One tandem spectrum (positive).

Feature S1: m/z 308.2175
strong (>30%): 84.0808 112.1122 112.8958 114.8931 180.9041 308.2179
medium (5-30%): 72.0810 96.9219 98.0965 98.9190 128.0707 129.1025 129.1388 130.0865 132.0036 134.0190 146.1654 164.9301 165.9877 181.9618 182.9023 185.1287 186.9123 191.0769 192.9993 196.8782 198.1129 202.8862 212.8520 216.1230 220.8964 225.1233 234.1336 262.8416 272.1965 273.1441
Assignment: Ion formula probably C13H30N3O5+. This spectrum alone may not be enough to confirm it. Much of the strong signal is not assigned to this ion. Observed at 13 s.

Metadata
Species: Bacteroides massiliensis
Acquired on: Q Exactive
Preparation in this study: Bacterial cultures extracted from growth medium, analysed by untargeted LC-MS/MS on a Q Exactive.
Strain: G000312445 | Phocaeicola massiliensis B84634 = Timone 84634 = DSM 17679 = JCM 13223
Time: 0 h
Material: bacterial culture
Treatment: bile acids added
Title: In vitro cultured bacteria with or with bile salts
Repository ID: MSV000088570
